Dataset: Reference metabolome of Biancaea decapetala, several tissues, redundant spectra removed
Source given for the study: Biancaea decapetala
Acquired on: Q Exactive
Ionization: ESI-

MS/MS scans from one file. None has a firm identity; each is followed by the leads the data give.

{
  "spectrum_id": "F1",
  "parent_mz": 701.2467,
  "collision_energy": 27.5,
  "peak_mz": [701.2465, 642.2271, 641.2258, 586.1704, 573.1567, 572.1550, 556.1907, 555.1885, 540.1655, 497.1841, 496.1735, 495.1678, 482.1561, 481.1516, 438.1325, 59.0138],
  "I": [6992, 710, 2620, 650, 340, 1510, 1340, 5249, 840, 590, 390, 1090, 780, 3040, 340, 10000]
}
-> Precursor loses C2H4O2 to 641.2258, C6H10O4 to 555.1885. Low-mass fragments fit 59.0138 C2H3O2-. Formula candidates: C33H38FN4O12- (score 0.50, explains 96%); C35H40F2N2O9P- (score 0.50, explains 100%). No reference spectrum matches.

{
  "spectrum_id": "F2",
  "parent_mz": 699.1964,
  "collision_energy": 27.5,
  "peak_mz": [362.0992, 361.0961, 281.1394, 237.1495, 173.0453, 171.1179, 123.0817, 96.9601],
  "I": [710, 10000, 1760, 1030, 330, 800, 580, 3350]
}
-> Low-mass fragments fit 171.1179 C13H15-, 123.0817 C8H11O-. Formula candidates: C31H39O16S- (score 0.14, explains 97%). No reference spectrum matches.

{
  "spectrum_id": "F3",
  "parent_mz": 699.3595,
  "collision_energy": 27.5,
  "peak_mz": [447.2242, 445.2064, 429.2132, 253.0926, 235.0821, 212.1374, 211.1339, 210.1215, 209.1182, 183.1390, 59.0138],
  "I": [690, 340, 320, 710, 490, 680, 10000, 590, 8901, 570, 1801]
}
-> Best ion formula, uncertain: C35H55O14-. Estimated probability 0.51.
Annotated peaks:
  447.2242 C21H35O10-
  253.0926 C9H17O8-
  235.0821 C9H15O7-
  211.1339 C12H19O3-
  209.1182 C12H17O3-
  183.1390 C11H19O2-
  59.0138 C2H3O2-

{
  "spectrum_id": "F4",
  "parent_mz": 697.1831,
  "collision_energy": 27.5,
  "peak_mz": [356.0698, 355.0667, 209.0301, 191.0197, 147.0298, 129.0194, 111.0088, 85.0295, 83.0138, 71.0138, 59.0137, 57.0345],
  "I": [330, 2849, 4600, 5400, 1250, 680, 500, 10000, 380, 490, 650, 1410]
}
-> Formula candidates: C27H37O21- (score 0.89, explains 92%); C40H29N2O10- (score 0.10, explains 92%). If right, neutral C27H38O21, [M-H]-. Under C27H37O21-: main product ions: 355.0667 C15H15O10-, 209.0301 C6H9O8-, 191.0197 C6H7O7-, 147.0298 C5H7O5-, 129.0194 C5H5O4-, 111.0088 C5H3O3-, 85.0295 C4H5O2-, 71.0138 C3H3O2-, 59.0137 C2H3O2-, 57.0345 C3H5O-. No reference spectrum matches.

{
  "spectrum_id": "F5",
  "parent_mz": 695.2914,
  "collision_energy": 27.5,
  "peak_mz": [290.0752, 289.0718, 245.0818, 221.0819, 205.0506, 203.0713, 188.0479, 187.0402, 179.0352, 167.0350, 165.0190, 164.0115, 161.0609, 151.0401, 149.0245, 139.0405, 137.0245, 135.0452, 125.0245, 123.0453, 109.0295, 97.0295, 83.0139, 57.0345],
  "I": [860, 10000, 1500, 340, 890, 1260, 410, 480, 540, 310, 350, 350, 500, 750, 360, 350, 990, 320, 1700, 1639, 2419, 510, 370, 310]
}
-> Formula candidates: C34H47O15- (score 0.81, explains 97%). If right, neutral C34H48O15, [M-H]-. Under C34H47O15-: main product ions: 289.0718 C15H13O6-, 245.0818 C14H13O4-, 205.0506 C11H9O4-, 203.0713 C12H11O3-, 187.0402 C11H7O3-, 179.0352 C9H7O4-, 161.0609 C10H9O2-, 151.0401 C8H7O3-, 137.0245 C7H5O3-, 125.0245 C6H5O3-, 123.0453 C7H7O2-, 109.0295 C6H5O2-, 97.0295 C5H5O2-. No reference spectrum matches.

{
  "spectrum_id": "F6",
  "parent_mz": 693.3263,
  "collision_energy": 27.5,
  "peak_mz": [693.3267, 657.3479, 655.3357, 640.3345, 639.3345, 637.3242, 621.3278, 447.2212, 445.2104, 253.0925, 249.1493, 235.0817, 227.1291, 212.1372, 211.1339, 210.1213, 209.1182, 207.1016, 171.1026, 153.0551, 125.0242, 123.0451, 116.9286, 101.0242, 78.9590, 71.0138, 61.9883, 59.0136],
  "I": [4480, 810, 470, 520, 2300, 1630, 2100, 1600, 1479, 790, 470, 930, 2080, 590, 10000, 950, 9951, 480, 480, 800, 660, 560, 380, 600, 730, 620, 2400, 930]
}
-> Low-mass fragments fit 125.0242 C6H5O3-, 123.0451 C7H7O2-, 101.0242 C4H5O3-, 71.0138 C3H3O2-, 59.0136 C2H3O2-. No confident formula. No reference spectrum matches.

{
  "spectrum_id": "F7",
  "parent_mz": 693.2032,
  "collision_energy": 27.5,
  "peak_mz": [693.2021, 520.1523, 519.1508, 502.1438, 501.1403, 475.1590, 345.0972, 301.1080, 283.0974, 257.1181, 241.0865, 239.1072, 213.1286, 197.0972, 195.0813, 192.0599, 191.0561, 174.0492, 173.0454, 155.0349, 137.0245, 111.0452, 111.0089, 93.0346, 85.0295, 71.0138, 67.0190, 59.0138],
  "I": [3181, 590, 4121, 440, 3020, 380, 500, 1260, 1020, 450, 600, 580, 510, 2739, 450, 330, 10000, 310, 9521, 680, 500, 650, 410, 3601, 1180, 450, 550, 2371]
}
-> Best ion formula, uncertain: C32H37O17-. Estimated probability 0.60.
Annotated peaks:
  693.2021 C32H37O17- precursor
  519.1508 C25H27O12- (C7H10O5 lost)
  501.1403 C25H25O11- (C7H12O6 lost)
  301.1080 C17H17O5-
  283.0974 C17H15O4-
  257.1181 C16H17O3-
  241.0865 C15H13O3-
  213.1286 C15H17O-
  197.0972 C14H13O-
  195.0813 C14H11O-
  191.0561 C7H11O6-
  173.0454 C7H9O5-
  155.0349 C7H7O4-
  137.0245 C7H5O3-
  111.0452 C6H7O2-
  111.0089 C5H3O3-
  93.0346 C6H5O-
  85.0295 C4H5O2-
  71.0138 C3H3O2-
  67.0190 C4H3O-
  59.0138 C2H3O2-

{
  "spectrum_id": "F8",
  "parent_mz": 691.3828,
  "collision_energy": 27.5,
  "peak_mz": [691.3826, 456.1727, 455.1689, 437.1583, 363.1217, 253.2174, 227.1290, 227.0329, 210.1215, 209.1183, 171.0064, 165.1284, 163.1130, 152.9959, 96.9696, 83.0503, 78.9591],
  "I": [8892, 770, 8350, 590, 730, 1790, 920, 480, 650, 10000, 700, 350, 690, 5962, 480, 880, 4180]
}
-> Best ion formula, uncertain: C34H60O12P-.
Annotated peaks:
  691.3826 C34H60O12P- precursor
  455.1689 C18H32O11P-
  437.1583 C18H30O10P-
  363.1217 C15H24O8P-
  253.2174 C16H29O2-
  227.1290 C12H19O4-
  227.0329 C6H12O7P-
  209.1183 C12H17O3-
  171.0064 C3H8O6P-
  163.1130 C11H15O-
  152.9959 C3H6O5P-
  96.9696 H2O4P-
  83.0503 C5H7O-
  78.9591 O3P-

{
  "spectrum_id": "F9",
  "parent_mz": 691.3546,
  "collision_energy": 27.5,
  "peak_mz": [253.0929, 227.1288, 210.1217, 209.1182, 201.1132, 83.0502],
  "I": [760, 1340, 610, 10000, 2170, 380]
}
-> Best ion formula, uncertain: C33H55O15-. Estimated probability 0.51.
Annotated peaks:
  253.0929 C9H17O8-
  227.1288 C12H19O4-
  209.1182 C12H17O3-
  201.1132 C10H17O4-

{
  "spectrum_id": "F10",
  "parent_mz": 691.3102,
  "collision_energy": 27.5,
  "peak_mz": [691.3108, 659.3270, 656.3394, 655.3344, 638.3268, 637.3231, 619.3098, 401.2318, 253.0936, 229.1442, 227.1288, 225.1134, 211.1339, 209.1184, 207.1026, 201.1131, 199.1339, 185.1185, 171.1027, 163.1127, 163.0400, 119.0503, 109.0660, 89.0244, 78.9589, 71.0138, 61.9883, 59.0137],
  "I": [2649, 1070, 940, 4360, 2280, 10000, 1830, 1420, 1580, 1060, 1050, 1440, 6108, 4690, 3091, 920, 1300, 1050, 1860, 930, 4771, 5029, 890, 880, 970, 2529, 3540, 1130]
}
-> Precursor loses HCl to 655.3344. Low-mass fragments fit 171.1027 C9H15O3-, 163.1127 C11H15O-, 109.0660 C7H9O-, 89.0244 C3H5O3-, 71.0138 C3H3O2-, 59.0137 C2H3O2-. No confident formula. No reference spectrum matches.

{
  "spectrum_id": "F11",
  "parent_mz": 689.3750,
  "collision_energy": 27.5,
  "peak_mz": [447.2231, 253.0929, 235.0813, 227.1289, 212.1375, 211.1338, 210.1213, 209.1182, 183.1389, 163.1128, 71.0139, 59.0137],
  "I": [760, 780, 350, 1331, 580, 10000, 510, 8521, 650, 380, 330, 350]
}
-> Best ion formula, uncertain: C34H57O14-. Estimated probability 0.66.
Annotated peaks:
  447.2231 C21H35O10-
  253.0929 C9H17O8-
  227.1289 C12H19O4-
  211.1338 C12H19O3-
  209.1182 C12H17O3-
  183.1389 C11H19O2-

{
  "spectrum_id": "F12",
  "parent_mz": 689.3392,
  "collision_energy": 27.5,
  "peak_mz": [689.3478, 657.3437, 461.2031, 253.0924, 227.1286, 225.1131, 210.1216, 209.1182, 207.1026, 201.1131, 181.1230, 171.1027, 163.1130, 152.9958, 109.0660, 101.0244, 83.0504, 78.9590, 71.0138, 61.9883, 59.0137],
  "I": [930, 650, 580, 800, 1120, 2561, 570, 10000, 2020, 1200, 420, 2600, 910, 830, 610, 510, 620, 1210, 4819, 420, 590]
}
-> Best ion formula, uncertain: C33H53O15-. Estimated probability 0.81.
Annotated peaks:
  689.3478 C33H53O15- precursor
  461.2031 C21H33O11-
  253.0924 C9H17O8-
  227.1286 C12H19O4-
  225.1131 C12H17O4-
  209.1182 C12H17O3-
  207.1026 C12H15O3-
  201.1131 C10H17O4-
  181.1230 C11H17O2-
  171.1027 C9H15O3-
  163.1130 C11H15O-
  109.0660 C7H9O-
  101.0244 C4H5O3-
  83.0504 C5H7O-
  71.0138 C3H3O2-
  59.0137 C2H3O2-

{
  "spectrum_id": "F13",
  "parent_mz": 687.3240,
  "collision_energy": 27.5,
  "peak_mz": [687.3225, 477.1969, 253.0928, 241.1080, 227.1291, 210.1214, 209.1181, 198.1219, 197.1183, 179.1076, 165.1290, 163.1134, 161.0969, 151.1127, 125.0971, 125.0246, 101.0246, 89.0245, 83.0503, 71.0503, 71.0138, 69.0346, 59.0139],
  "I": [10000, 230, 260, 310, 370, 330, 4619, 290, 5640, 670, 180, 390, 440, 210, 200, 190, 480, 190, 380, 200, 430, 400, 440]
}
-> Likely formula C33H52O15 ([M-H]-, ion C33H51O15-). Estimated probability 0.86.
Annotated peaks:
  687.3225 C33H51O15- precursor
  253.0928 C9H17O8-
  241.1080 C12H17O5-
  227.1291 C12H19O4-
  209.1181 C12H17O3-
  197.1183 C11H17O3-
  179.1076 C11H15O2-
  163.1134 C11H15O-
  161.0969 C11H13O-
  101.0246 C4H5O3-
  83.0503 C5H7O-
  71.0138 C3H3O2-
  69.0346 C4H5O-
  59.0139 C2H3O2-

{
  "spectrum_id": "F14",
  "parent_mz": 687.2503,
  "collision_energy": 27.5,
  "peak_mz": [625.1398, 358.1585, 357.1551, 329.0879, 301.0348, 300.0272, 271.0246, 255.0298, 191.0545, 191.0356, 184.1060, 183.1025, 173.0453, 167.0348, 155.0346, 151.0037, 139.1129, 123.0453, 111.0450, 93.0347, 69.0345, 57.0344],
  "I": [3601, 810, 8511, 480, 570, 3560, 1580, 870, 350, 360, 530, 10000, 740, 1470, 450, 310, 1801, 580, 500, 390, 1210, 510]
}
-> Best ion formula, uncertain: C31H43O17-. Estimated probability 0.84.
Annotated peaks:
  357.1551 C17H25O8-
  329.0879 C14H17O9-
  300.0272 C15H8O7-•
  183.1025 C10H15O3-
  173.0453 C7H9O5-
  167.0348 C8H7O4-
  155.0346 C7H7O4-
  139.1129 C9H15O-
  123.0453 C7H7O2-
  111.0450 C6H7O2-
  69.0345 C4H5O-
  57.0344 C3H5O-

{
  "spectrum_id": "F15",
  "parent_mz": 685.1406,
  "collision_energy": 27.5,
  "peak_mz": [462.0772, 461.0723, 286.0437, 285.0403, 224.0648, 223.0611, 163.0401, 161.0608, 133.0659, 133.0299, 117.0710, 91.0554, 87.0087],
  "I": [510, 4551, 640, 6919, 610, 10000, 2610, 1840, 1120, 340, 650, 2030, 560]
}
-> Best ion formula, uncertain: C32H29O17-. Estimated probability 0.61.
Annotated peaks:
  461.0723 C21H17O12-
  285.0403 C15H9O6-
  223.0611 C11H11O5-
  163.0401 C9H7O3-
  161.0608 C10H9O2-
  133.0659 C9H9O-
  117.0710 C9H9-
  91.0554 C7H7-
  87.0087 C3H3O3-

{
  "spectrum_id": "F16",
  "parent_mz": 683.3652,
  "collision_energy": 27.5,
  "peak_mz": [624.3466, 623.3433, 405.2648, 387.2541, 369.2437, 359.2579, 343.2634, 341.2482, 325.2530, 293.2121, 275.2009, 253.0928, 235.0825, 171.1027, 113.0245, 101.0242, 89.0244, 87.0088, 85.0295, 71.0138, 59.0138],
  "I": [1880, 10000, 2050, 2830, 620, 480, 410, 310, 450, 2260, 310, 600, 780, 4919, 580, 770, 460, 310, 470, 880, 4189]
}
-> Low-mass fragments fit 171.1027 C9H15O3-, 113.0245 C5H5O3-, 101.0242 C4H5O3-, 71.0138 C3H3O2-, 59.0138 C2H3O2-. No confident formula. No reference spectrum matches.

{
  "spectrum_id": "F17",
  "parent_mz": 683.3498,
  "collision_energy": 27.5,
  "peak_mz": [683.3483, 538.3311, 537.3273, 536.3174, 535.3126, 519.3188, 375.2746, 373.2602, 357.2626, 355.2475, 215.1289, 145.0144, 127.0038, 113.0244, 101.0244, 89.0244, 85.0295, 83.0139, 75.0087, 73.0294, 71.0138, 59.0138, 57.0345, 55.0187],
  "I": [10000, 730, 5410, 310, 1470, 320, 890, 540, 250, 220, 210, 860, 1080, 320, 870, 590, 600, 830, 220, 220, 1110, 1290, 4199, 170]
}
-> Best ion formula, uncertain: C31H55O16-. Estimated probability 0.82.
Annotated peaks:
  683.3483 C31H55O16- precursor
  537.3273 C26H49O11- (C5H6O5 lost)
  535.3126 C26H47O11- (C5H8O5 lost)
  519.3188 C26H47O10- (C5H8O6 lost)
  373.2602 C20H37O6-
  145.0144 C5H5O5-
  127.0038 C5H3O4-
  113.0244 C5H5O3-
  101.0244 C4H5O3-
  89.0244 C3H5O3-
  85.0295 C4H5O2-
  83.0139 C4H3O2-
  75.0087 C2H3O3-
  73.0294 C3H5O2-
  71.0138 C3H3O2-
  59.0138 C2H3O2-
  57.0345 C3H5O-
Candidates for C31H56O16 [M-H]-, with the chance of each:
  COC(=O)C(O)CCCCCCCCCCCCC(O)COC1OC(COC(C)=O)C(OC2OC(CO)C(O)C(O)C2O)C(O)C1O (0.14)
  none of these (0.86)

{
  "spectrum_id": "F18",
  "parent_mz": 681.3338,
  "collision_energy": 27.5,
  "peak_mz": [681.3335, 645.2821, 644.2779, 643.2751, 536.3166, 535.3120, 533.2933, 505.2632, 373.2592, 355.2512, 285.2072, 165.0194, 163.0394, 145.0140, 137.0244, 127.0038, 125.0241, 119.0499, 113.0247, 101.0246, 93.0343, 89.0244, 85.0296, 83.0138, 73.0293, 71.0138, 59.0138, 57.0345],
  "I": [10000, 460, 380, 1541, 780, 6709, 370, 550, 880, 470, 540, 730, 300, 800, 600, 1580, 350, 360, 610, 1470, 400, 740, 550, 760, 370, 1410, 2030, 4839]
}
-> Likely formula C31H54O16 ([M-H]-, ion C31H53O16-). Estimated probability 0.77.
Annotated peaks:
  681.3335 C31H53O16- precursor
  535.3120 C26H47O11- (C5H6O5 lost)
  373.2592 C20H37O6-
  285.2072 C16H29O4-
  165.0194 C8H5O4-
  163.0394 C9H7O3-
  145.0140 C5H5O5-
  137.0244 C7H5O3-
  127.0038 C5H3O4-
  125.0241 C6H5O3-
  119.0499 C8H7O-
  113.0247 C5H5O3-
  101.0246 C4H5O3-
  93.0343 C6H5O-
  89.0244 C3H5O3-
  85.0296 C4H5O2-
  83.0138 C4H3O2-
  73.0293 C3H5O2-
  71.0138 C3H3O2-
  59.0138 C2H3O2-
  57.0345 C3H5O-

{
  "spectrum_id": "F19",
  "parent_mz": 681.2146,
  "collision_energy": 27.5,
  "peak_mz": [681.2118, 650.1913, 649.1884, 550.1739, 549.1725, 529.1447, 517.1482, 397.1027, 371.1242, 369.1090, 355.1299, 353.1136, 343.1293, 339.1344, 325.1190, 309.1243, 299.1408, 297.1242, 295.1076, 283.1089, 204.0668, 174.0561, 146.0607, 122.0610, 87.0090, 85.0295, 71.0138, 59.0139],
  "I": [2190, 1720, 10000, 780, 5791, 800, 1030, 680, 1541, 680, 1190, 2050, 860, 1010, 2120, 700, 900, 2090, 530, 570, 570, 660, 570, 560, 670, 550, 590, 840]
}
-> Precursor loses CH4O to 649.1884, C5H8O4 to 549.1725. Low-mass fragments fit 122.0610 C7H8NO-, 87.0090 C3H3O3-, 85.0295 C4H5O2-, 71.0138 C3H3O2-, 59.0139 C2H3O2-. No confident formula. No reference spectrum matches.
